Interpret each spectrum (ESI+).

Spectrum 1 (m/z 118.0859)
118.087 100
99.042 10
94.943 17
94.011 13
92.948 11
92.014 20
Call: Best ion formula, uncertain: C5H12NO2+. Eluted at 335 s.

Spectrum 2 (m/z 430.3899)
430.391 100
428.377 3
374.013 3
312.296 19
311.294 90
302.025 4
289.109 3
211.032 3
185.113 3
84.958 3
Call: The ion is C25H52NO4+. This scan alone may not settle the call. Eluted at 321 s.
Annotated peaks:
  430.391: C25H52NO4+ precursor
  311.294: C20H39O2+ (C5H13NO2 lost)
Ranked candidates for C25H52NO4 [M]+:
  bis(2-hydroxyethyl)-methyl-(2-octadecanoyloxyethyl)azanium, CCCCCCCCCCCCCCCCCC(=O)OCC[N+](C)(CCO)CCO: 35%
  none of these: 65%

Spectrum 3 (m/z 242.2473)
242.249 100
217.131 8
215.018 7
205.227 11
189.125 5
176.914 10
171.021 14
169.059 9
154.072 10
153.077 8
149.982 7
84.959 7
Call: Best ion formula, uncertain: C15H32NO+. This scan alone may not settle the call. Eluted at 359 s.

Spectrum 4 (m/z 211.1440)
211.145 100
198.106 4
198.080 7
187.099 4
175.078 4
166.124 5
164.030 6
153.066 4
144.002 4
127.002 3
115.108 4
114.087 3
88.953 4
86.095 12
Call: C11H19N2O2+; most likely C11H18N2O2 as [M+H]+. No structure assigned. Eluted at 300 s.

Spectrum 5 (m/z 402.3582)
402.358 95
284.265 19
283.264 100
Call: The ion is C23H48NO4+. This scan alone may not settle the call. Eluted at 284 s.
Annotated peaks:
  402.358: C23H48NO4+ precursor
  283.264: C18H35O2+ (C5H13NO2 lost)

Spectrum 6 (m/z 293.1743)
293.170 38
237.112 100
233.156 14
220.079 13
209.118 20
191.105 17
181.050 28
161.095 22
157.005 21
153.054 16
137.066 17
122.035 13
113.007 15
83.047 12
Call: Best ion formula, uncertain: C17H25O4+. Eluted at 290 s.

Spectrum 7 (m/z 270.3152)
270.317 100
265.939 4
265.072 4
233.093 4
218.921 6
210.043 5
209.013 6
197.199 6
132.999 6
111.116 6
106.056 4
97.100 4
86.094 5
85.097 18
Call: Best ion formula, uncertain: C18H40N+. Eluted at 314 s.

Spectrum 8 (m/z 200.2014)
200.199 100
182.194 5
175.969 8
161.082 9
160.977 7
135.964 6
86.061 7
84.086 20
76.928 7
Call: Best ion formula, uncertain: C12H26NO+. Eluted at 330 s.

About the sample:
Study organism: Homo sapiens
Mass spectrometer: maXis
Preparation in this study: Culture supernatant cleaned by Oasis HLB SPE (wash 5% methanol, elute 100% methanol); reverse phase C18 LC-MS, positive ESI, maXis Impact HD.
This injection: material: culture supernatant; medium: reinforced clostridial medium; setting: anaerobic; method: C18 reverse phase, positive ESI, maXis Impact HD; extract: SPE, 100% methanol elution; strain: Propionibacterium acnes HL005PA2
Study: HMP cultures full set
Repository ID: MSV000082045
